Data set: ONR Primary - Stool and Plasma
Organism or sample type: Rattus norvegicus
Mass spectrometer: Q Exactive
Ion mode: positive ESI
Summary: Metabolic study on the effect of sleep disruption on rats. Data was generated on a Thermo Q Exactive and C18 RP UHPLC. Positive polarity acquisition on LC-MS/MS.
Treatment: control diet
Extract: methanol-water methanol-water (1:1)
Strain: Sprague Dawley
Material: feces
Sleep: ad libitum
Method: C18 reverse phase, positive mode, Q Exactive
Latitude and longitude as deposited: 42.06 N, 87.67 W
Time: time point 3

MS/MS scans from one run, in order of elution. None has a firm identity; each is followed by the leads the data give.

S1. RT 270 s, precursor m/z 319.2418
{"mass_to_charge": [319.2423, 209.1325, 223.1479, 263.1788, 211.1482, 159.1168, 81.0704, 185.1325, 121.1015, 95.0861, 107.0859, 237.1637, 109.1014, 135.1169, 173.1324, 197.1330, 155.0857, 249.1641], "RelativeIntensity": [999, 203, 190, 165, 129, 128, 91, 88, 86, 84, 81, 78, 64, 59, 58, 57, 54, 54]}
Tentative composition C24H31+.
Fragment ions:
- 81.0704 = C6H9+
- 95.0861 = C7H11+
- 107.0859 = C8H11+
- 109.1014 = C8H13+
- 121.1015 = C9H13+
- 135.1169 = C10H15+
- 155.0857 = C12H11+
- 159.1168 = C12H15+
- 173.1324 = C13H17+
- 185.1325 = C14H17+
- 197.1330 = C15H17+
- 209.1325 = C16H17+
- 211.1482 = C16H19+
- 223.1479 = C17H19+ loss of C7H12
- 237.1637 = C18H21+ loss of C6H10
- 249.1641 = C19H21+ loss of C5H10
- 319.2423 = C24H31+ (precursor)

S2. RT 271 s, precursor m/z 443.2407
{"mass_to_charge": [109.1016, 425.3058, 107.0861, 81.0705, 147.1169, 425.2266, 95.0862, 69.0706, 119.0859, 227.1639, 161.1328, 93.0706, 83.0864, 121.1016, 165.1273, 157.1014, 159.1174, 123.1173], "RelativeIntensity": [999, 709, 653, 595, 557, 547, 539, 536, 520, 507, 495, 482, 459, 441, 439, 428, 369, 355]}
Fragments with one fitting formula: 165.1273 C11H17O+, 161.1328 C12H17+, 159.1174 C12H15+, 157.1014 C12H13+, 147.1169 C11H15+, 123.1173 C9H15+, 121.1016 C9H13+, 119.0859 C9H11+, 109.1016 C8H13+, 107.0861 C8H11+, 95.0862 C7H11+, 81.0705 C6H9+. Formula: undetermined. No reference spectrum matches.

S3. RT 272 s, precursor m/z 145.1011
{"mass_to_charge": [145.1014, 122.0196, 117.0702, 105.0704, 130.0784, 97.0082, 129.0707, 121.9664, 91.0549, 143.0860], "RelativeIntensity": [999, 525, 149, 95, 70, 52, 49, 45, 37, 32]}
Composition C11H13+; not identified further.

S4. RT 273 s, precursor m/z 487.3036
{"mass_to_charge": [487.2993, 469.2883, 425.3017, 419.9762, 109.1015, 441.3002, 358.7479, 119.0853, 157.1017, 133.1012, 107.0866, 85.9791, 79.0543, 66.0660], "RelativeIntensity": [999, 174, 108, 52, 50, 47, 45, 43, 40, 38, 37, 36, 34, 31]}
Precursor loses CH2O2 to 441.3002. Fragments with one fitting formula: 157.1017 C12H13+, 133.1012 C10H13+, 119.0853 C9H11+, 109.1015 C8H13+, 79.0543 C6H7+. Formula: undetermined. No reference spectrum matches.

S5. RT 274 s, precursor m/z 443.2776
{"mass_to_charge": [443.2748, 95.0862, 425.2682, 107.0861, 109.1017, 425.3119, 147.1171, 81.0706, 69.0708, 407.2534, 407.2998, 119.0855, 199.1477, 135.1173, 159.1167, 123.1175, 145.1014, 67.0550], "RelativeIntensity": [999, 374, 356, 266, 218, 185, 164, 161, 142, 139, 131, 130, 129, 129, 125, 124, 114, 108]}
Precursor loses H2O to 425.2682. Fragments with one fitting formula: 159.1167 C12H15+, 147.1171 C11H15+, 145.1014 C11H13+, 135.1173 C10H15+, 123.1175 C9H15+, 119.0855 C9H11+, 109.1017 C8H13+, 107.0861 C8H11+, 95.0862 C7H11+. Formula: undetermined. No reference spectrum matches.

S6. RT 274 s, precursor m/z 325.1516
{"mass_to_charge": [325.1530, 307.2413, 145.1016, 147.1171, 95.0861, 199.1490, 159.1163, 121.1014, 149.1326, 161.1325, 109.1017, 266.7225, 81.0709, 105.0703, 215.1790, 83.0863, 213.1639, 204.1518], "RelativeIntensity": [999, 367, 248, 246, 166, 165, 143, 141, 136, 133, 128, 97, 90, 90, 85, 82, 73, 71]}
Composition C17H22N2NaO3+; not identified further. Class: Tetrapyrroles and derivatives. This ion alone may not settle the call.
Fragment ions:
- 81.0709 = C6H9+
- 83.0863 = C6H11+
- 95.0861 = C7H11+
- 105.0703 = C8H9+
- 109.1017 = C8H13+
- 121.1014 = C9H13+
- 145.1016 = C11H13+
- 147.1171 = C11H15+
- 149.1326 = C11H17+
- 159.1163 = C12H15+
- 161.1325 = C12H17+
- 199.1490 = C15H19+
- 204.1518 = C14H20O+•
- 213.1639 = C16H21+
- 325.1530 = C17H22N2NaO3+ (precursor)

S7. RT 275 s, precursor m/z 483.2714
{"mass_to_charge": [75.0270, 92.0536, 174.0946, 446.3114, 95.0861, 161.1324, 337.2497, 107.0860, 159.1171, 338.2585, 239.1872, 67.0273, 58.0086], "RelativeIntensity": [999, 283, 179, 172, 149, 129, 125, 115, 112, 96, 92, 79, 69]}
Fragments with one fitting formula: 161.1324 C12H17+, 159.1171 C12H15+, 107.0860 C8H11+, 95.0861 C7H11+. Formula: undetermined. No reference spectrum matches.

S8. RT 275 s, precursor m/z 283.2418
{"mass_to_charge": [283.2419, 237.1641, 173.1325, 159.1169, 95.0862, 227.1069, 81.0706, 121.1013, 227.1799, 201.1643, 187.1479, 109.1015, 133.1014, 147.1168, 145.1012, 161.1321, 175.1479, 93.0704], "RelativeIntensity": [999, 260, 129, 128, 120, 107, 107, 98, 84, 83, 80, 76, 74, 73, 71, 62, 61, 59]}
Tentative composition C21H31+.
Fragment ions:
- 81.0706 = C6H9+
- 93.0704 = C7H9+
- 95.0862 = C7H11+
- 109.1015 = C8H13+
- 121.1013 = C9H13+
- 133.1014 = C10H13+
- 145.1012 = C11H13+
- 147.1168 = C11H15+
- 159.1169 = C12H15+
- 161.1321 = C12H17+
- 173.1325 = C13H17+
- 175.1479 = C13H19+
- 187.1479 = C14H19+ loss of C7H12
- 201.1643 = C15H21+ loss of C6H10
- 227.1799 = C17H23+ loss of C4H8
- 283.2419 = C21H31+ (precursor)

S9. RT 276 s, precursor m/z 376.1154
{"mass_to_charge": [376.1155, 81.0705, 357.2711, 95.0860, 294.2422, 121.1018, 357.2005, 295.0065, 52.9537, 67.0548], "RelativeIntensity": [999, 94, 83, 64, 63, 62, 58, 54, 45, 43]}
Tentatively duometacin, COc1ccc(C(=O)c2c(C)n(CC(=O)O)c3cc(OC)ccc23)cc1 (C20H19NO5, [M+Na]+).

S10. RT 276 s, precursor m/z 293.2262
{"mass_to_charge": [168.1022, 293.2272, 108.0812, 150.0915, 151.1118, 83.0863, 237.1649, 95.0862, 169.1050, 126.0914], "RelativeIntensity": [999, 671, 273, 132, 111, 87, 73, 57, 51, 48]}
Tentative composition C22H29+. This ion alone may not settle the call. Much of the strong signal is not assigned to this ion.

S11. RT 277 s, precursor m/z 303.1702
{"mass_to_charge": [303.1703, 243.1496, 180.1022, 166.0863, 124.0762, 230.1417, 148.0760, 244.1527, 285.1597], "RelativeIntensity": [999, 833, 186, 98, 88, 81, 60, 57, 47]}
Tentatively CCC1=C(C)C(=O)NC1=Cc1[nH]c(C)c(CCC(=O)O)c1C or a related isomer (C17H22N2O3, [M+H]+).
Fragment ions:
- 124.0762 = C7H10NO+
- 148.0760 = C9H10NO+
- 166.0863 = C9H12NO2+
- 180.1022 = C10H14NO2+
- 243.1496 = C15H19N2O+ loss of C2H4O2
- 285.1597 = C17H21N2O2+ loss of H2O
- 303.1703 = C17H23N2O3+ (precursor)
Ranked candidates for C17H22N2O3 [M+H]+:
- CCC1=C(C)C(=O)NC1=Cc1[nH]c(C)c(CCC(=O)O)c1C 29%
- CCC1=C(CC)C(=Cc2[nH]cc(CCC(=O)O)c2C)NC1=O 5%
- CCC1=C(C)C(=O)NC1=Cc1cc(C)c(CCCC(=O)O)[nH]1 4%
- other 62%

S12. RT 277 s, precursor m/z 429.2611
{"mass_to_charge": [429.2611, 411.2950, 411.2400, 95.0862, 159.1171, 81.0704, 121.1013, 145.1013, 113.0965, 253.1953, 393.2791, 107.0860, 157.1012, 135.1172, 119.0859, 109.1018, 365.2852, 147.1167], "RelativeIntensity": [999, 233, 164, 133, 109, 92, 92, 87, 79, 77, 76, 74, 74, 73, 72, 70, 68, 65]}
Likely formula C24H38O5 ([M+Na]+, ion C24H38NaO5+).
Fragment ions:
- 81.0704 = C6H9+
- 95.0862 = C7H11+
- 107.0860 = C8H11+
- 109.1018 = C8H13+
- 113.0965 = C7H13O+
- 119.0859 = C9H11+
- 121.1013 = C9H13+
- 135.1172 = C10H15+
- 145.1013 = C11H13+
- 147.1167 = C11H15+
- 157.1012 = C12H13+
- 159.1171 = C12H15+
- 253.1953 = C19H25+
- 429.2611 = C24H38NaO5+ (precursor)
Ranked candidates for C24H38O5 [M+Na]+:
- 3beta,7alpha,12alpha-Trihydroxychol-5-en-24-oic Acid, CC(CCC(=O)O)C1CCC2C3C(O)C=C4CC(O)CCC4(C)C3CC(O)C12C 18%
- other 82%

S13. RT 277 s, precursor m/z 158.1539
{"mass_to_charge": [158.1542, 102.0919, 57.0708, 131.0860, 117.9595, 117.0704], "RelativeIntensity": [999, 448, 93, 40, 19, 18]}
Likely formula C9H19NO ([M+H]+, ion C9H20NO+). A better scan would help confirm this.
Fragment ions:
- 57.0708 = C4H9+
- 102.0919 = C5H12NO+ loss of C4H8
- 158.1542 = C9H20NO+ (precursor)

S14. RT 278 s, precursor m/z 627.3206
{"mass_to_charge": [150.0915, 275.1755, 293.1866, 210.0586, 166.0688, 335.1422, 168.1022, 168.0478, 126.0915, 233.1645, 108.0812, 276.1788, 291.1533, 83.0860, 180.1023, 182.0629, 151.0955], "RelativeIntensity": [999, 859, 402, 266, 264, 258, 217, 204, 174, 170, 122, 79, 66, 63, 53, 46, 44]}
Tentative composition C33H47N4O6S+.
Fragment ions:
- 83.0860 = C6H11+
- 108.0812 = C7H10N+
- 126.0915 = C7H12NO+
- 150.0915 = C9H12NO+
- 166.0688 = C9H12NS+
- 168.0478 = C8H10NOS+
- 168.1022 = C9H14NO2+
- 180.1023 = C10H14NO2+
- 182.0629 = C9H12NOS+
- 210.0586 = C10H12NO2S+
- 233.1645 = C14H21N2O+
- 275.1755 = C16H23N2O2+
- 291.1533 = C16H23N2OS+
- 293.1866 = C16H25N2O3+

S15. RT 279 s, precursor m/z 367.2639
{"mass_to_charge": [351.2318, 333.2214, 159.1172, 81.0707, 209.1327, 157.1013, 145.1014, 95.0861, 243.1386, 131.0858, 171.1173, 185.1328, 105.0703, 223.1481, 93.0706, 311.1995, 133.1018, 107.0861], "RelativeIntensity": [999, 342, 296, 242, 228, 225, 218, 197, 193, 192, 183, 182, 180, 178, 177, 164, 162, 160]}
Tentative composition C25H35O2+.
Fragment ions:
- 81.0707 = C6H9+
- 93.0706 = C7H9+
- 95.0861 = C7H11+
- 105.0703 = C8H9+
- 107.0861 = C8H11+
- 131.0858 = C10H11+
- 133.1018 = C10H13+
- 145.1014 = C11H13+
- 157.1013 = C12H13+
- 159.1172 = C12H15+
- 171.1173 = C13H15+
- 185.1328 = C14H17+
- 209.1327 = C16H17+
- 223.1481 = C17H19+
- 243.1386 = C16H19O2+
- 333.2214 = C24H29O+ loss of CH6O
- 351.2318 = C24H31O2+ loss of CH4
Ranked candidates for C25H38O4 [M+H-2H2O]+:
- 5beta-Cholanic acid 3,7-dione methyl ester, COC(=O)CCC(C)C1CCC2C3C(=O)CC4CC(=O)CCC4(C)C3CCC12C 5%
- COC(=O)CCC(C)C1CCC2C3C(=O)CC4C5OC5CCC4(C)C3CCC12C 4%
- Methyl 3,6-dioxo-5beta-cholan-24-oate, COC(=O)CCC(C)C1CCC2C3CC(=O)C4CC(=O)CCC4(C)C3CCC12C 4%
- other 87%

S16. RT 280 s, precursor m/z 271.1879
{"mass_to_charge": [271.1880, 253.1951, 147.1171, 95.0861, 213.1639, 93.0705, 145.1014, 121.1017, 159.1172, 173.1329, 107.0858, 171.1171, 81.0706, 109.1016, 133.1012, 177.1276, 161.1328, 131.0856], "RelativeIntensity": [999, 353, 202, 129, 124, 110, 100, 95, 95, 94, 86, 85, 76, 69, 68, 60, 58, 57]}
Formula: undetermined. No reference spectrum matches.

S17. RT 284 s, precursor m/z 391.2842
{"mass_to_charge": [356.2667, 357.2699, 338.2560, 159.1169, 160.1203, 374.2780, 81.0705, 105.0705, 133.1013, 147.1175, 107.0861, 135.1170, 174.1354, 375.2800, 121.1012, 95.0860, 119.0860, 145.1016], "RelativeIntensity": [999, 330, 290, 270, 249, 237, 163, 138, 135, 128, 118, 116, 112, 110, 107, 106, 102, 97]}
Tentative composition C24H39O4+. Much of the strong signal is not assigned to this ion.

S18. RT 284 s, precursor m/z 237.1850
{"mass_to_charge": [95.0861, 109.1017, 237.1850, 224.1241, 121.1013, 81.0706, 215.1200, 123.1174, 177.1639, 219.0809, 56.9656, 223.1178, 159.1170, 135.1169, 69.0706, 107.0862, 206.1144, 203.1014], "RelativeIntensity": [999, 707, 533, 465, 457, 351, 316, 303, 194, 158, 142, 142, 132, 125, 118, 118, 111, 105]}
Likely formula C15H24O2 ([M+H]+, ion C15H25O2+).
Fragment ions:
- 69.0706 = C5H9+
- 81.0706 = C6H9+
- 95.0861 = C7H11+
- 107.0862 = C8H11+
- 109.1017 = C8H13+
- 121.1013 = C9H13+
- 123.1174 = C9H15+
- 135.1169 = C10H15+
- 159.1170 = C12H15+ loss of C3H10O2
- 177.1639 = C13H21+ loss of C2H4O2
- 237.1850 = C15H25O2+ (precursor)
Ranked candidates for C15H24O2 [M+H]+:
- farnesoic acid, CC(C)=CCCC(C)=CCCC(C)=CC(=O)O 10%
- CC1=C(CC2CC(=O)OC2C)C(C)(C)CCC1 3%
- 3,5,6,10-tetramethylundeca-2,4,9-trienoic acid, CC(C)=CCCC(C)C(C)=CC(C)=CC(=O)O 3%
- other 84%

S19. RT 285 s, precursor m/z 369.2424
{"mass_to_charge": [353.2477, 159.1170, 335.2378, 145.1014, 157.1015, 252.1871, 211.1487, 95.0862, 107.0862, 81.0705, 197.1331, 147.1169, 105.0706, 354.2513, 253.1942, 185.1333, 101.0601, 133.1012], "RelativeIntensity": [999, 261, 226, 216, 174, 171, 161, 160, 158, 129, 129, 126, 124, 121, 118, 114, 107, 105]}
Composition C24H33O3+; not identified further. A better scan would help confirm this.
Fragment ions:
- 81.0705 = C6H9+
- 95.0862 = C7H11+
- 101.0601 = C5H9O2+
- 105.0706 = C8H9+
- 107.0862 = C8H11+
- 133.1012 = C10H13+
- 145.1014 = C11H13+
- 147.1169 = C11H15+
- 157.1015 = C12H13+
- 159.1170 = C12H15+
- 185.1333 = C14H17+
- 197.1331 = C15H17+
- 211.1487 = C16H19+
- 252.1871 = C19H24+•

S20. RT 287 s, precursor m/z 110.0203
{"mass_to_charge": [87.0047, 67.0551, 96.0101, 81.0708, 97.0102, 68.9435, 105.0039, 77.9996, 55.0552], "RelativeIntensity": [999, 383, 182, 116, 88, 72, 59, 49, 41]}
Likely magnesium adduct ion: MgC2H4N3O+. A better scan would help confirm this.

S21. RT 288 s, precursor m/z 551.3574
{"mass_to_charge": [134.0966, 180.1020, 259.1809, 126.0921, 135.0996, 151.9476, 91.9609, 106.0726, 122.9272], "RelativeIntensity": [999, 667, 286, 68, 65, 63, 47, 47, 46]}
Fragments with one fitting formula: 134.0966 C9H12N+, 126.0921 C7H12NO+. Formula: undetermined. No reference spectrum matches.

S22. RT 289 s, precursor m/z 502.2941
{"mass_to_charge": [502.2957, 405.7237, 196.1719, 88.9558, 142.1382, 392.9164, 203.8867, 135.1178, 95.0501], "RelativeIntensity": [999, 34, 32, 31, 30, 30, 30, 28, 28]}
Tentative composition C27H45NNaO4S+. This ion alone may not settle the call.

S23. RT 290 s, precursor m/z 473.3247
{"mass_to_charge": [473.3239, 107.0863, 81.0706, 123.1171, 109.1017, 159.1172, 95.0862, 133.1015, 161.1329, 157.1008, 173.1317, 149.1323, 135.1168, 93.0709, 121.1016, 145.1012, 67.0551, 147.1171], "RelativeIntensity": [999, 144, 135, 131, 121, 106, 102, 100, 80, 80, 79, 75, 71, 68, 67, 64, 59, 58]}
Tentative composition C27H46NaO5+. A better scan would help confirm this.
Fragment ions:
- 67.0551 = C5H7+
- 81.0706 = C6H9+
- 93.0709 = C7H9+
- 95.0862 = C7H11+
- 107.0863 = C8H11+
- 109.1017 = C8H13+
- 121.1016 = C9H13+
- 123.1171 = C9H15+
- 133.1015 = C10H13+
- 135.1168 = C10H15+
- 145.1012 = C11H13+
- 147.1171 = C11H15+
- 149.1323 = C11H17+
- 157.1008 = C12H13+
- 159.1172 = C12H15+
- 161.1329 = C12H17+
- 473.3239 = C27H46NaO5+ (precursor)

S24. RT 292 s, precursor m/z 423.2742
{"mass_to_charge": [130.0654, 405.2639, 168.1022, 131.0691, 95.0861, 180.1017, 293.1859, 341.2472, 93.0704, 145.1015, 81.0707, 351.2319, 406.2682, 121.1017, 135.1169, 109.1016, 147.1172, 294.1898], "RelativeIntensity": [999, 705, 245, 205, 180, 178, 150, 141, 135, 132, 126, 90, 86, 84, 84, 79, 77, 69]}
Composition C24H39O6+; not identified further. A better scan would help confirm this.

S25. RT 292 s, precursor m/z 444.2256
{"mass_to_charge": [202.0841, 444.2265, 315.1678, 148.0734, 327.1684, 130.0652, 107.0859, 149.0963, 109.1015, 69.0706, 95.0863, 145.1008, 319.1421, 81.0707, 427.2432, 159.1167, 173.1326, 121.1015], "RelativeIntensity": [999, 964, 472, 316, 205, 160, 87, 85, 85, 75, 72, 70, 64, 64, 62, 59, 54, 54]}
Tentative composition C25H31N3NaO3+. A better scan would help confirm this.
Fragment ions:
- 69.0706 = C5H9+
- 81.0707 = C6H9+
- 95.0863 = C7H11+
- 107.0859 = C8H11+
- 109.1015 = C8H13+
- 121.1015 = C9H13+
- 130.0652 = C9H8N+
- 145.1008 = C11H13+
- 148.0734 = C7H11NNaO+
- 149.0963 = C10H13O+
- 159.1167 = C12H15+
- 173.1326 = C13H17+
- 202.0841 = C10H13NNaO2+
- 315.1678 = C16H24N2NaO3+
- 319.1421 = C18H20N2NaO2+
- 327.1684 = C17H24N2NaO3+
- 444.2265 = C25H31N3NaO3+ (precursor)
